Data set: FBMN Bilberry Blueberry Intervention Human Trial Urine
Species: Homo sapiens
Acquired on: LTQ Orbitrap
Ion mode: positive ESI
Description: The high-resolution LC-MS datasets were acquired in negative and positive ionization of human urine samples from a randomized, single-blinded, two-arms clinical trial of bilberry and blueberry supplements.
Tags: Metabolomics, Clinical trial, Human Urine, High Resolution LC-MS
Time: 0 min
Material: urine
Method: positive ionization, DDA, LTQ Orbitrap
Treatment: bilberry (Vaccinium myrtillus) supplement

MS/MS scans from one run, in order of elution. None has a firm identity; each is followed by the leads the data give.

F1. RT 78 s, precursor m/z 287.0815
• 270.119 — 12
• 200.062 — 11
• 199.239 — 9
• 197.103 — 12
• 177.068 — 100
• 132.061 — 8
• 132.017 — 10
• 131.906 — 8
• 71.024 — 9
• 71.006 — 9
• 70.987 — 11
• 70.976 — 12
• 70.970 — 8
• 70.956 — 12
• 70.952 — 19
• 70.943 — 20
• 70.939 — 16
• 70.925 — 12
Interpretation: Best ion formula, uncertain: C9H21O6P2+. A better scan would help confirm this. Some main peaks are unassigned, so the spectrum may be mixed.

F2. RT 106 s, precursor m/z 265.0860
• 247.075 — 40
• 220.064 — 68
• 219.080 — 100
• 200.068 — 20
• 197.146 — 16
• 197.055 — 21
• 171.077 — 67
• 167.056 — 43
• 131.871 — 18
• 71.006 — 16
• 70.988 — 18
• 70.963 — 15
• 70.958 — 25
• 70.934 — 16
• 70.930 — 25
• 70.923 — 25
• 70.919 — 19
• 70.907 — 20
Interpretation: Best ion formula, uncertain: C17H13O3+. A better scan would help confirm this. Some main peaks are unassigned, so the spectrum may be mixed.

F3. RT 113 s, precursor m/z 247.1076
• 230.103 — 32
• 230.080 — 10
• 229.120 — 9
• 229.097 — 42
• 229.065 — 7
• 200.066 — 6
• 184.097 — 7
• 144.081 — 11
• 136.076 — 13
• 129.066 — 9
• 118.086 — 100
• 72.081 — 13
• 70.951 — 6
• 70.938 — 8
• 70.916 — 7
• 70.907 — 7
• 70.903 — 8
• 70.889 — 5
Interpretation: Ion C13H15N2O3+, likely [M+H]+ of C13H14N2O3; structure open.

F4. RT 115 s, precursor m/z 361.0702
• 352.795 — 14
• 344.044 — 100 <C14H18NO3S3+ (loss of NH3)>
• 343.059 — 34 <C14H19N2O2S3+ (loss of H2O)>
• 343.010 — 12
• 340.773 — 37
• 270.109 — 12
• 200.064 — 12
• 197.170 — 11
• 197.089 — 12
• 197.040 — 11 <C5H13N2O2S2+>
• 196.959 — 9
• 196.925 — 12
• 196.907 — 11
• 131.904 — 10
• 131.871 — 9
• 131.850 — 10
• 130.050 — 28 <C5H8NO3+>
• 120.049 — 10
Interpretation: Best ion formula, uncertain: C14H21N2O3S3+.

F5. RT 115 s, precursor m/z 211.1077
• 200.066 — 8
• 197.096 — 6
• 196.927 — 7
• 165.066 — 100 <C8H9N2O2+ (loss of C2H6O)>
• 131.865 — 6
• 120.052 — 8
• 94.856 — 7
• 70.993 — 6
• 70.976 — 8
• 70.969 — 6
• 70.955 — 8
• 70.936 — 11
• 70.925 — 12
• 70.921 — 12
• 70.907 — 15
• 70.901 — 10
• 70.888 — 7
• 70.883 — 7
Interpretation: Ion C10H15N2O3+, likely [M+H]+ of C10H14N2O3; structure open.

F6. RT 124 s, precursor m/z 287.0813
• 270.143 — 6
• 200.063 — 9
• 199.242 — 7
• 197.048 — 6 <C6H15O3P2+ (loss of C3H6O3)>
• 197.018 — 6
• 196.953 — 6
• 196.881 — 7
• 196.870 — 6
• 177.068 — 100 <C7H14O3P+>
• 70.967 — 6
• 70.954 — 5
• 70.950 — 7
• 70.932 — 6
• 70.920 — 13
• 70.915 — 8
• 70.896 — 13
• 70.886 — 15
• 70.881 — 10
Interpretation: Ion C9H21O6P2+, likely [M+H]+ of C9H20O6P2; structure open. A better scan would help confirm this.
Possible structures for C9H20O6P2 [M+H]+ (probability): CCC1(COP(C)(=O)OC)COP(C)(=O)OC1 (0.24) | none of these (0.76)

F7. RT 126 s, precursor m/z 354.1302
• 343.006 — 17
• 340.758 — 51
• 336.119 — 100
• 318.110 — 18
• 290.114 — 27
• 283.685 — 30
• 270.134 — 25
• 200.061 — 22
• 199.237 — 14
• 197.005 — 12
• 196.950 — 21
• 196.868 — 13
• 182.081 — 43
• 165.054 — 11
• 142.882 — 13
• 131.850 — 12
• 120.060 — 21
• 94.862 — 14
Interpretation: Best ion formula, uncertain: C15H20N3O7+. A better scan would help confirm this.

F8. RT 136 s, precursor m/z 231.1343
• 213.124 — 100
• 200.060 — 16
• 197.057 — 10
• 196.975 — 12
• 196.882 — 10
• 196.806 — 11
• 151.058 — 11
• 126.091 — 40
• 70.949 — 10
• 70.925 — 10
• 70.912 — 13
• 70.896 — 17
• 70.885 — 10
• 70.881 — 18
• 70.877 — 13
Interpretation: The ion is C10H19N2O4+. A better scan would help confirm this. Some main peaks are unassigned, so the spectrum may be mixed.

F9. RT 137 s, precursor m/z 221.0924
• 203.078 — 6
• 200.061 — 6
• 197.058 — 6
• 196.980 — 6
• 196.923 — 6
• 196.851 — 7
• 175.087 — 100 <C10H11N2O+ (loss of CH2O2)>
• 164.038 — 7
• 131.827 — 5
• 120.043 — 6
• 70.958 — 6
• 70.940 — 8
• 70.922 — 7
• 70.911 — 6
• 70.900 — 7
• 70.896 — 8
• 70.891 — 6
• 70.878 — 13
Interpretation: Ion C11H13N2O3+, likely [M+H]+ of C11H12N2O3; structure open. A better scan would help confirm this.

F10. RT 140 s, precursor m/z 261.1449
• 243.134 — 100 <C11H19N2O4+ (loss of H2O)>
• 233.093 — 16
• 215.139 — 9 <C10H19N2O3+ (loss of CH2O2)>
• 200.063 — 9
• 197.037 — 9
• 196.945 — 8
• 196.923 — 9
• 156.102 — 47 <C8H14NO2+>
• 131.841 — 11
• 120.043 — 8 <C7H6NO+>
• 70.946 — 8
• 70.932 — 7
• 70.915 — 17
• 70.903 — 7
• 70.892 — 12
• 70.888 — 12
• 70.884 — 8
• 70.881 — 14
Interpretation: Ion C11H21N2O5+, likely [M+H]+ of C11H20N2O5; structure open. A better scan would help confirm this.

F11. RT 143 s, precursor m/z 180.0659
• 162.055 — 31 <C9H8NO2+ (loss of H2O)>
• 131.891 — 5
• 131.878 — 5
• 120.049 — 6
• 105.033 — 100 <C7H5O+ (loss of C2H5NO2)>
• 70.977 — 7
• 70.968 — 5
• 70.960 — 6
• 70.950 — 6
• 70.945 — 7
• 70.937 — 6
• 70.928 — 8
• 70.922 — 6
• 70.914 — 9
• 70.912 — 9
• 70.891 — 10
• 70.887 — 8
• 70.880 — 7
Interpretation: [M+H]+ of C9H9NO3; best candidate, uncertain: Hippuric acid, O=C(O)CNC(=O)c1ccccc1. Class: Benzene and substituted derivatives.
Possible structures for C9H9NO3 [M+H]+ (probability): Hippuric acid, O=C(O)CNC(=O)c1ccccc1 (0.60) | none of these (0.40)

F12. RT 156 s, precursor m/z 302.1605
• 270.092 — 8
• 243.086 — 66 <C11H15O6+ (loss of C3H9N)>
• 225.076 — 100 <C11H13O5+ (loss of C3H11NO)>
• 200.062 — 9
• 197.080 — 48 <C10H13O4+>
• 197.007 — 10
• 141.054 — 15 <C7H9O3+>
• 131.843 — 7
• 113.059 — 26 <C6H9O2+>
• 70.990 — 9
• 70.972 — 9
• 70.942 — 9
• 70.939 — 8
• 70.932 — 8
• 70.916 — 10
• 70.911 — 10
• 70.908 — 13
• 70.891 — 8
Interpretation: Best ion formula, uncertain: C14H24NO6+. A better scan would help confirm this.

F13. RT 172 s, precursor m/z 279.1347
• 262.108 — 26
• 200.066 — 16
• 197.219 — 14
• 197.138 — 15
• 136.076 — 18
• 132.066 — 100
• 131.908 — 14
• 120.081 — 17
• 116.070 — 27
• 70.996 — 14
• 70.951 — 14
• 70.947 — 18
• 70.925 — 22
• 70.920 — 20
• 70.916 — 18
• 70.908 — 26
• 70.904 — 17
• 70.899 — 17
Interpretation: The ion is C14H19N2O4+. A better scan would help confirm this. Some main peaks are unassigned, so the spectrum may be mixed.

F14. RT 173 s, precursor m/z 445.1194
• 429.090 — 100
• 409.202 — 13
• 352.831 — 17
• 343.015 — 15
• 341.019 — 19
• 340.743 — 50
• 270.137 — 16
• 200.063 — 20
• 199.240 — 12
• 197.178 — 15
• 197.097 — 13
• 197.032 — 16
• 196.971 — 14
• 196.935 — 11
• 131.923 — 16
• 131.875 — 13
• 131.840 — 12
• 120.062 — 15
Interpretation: Likely siloxane background ion. A better scan would help confirm this.

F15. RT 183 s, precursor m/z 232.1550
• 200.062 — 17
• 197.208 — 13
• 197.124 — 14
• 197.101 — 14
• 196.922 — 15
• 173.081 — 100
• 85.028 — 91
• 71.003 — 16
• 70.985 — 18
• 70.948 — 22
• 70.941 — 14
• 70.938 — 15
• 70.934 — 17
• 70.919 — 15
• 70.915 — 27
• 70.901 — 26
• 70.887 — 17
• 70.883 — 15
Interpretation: Best ion formula, uncertain: C11H22NO4+. A better scan would help confirm this. Some main peaks are unassigned, so the spectrum may be mixed.
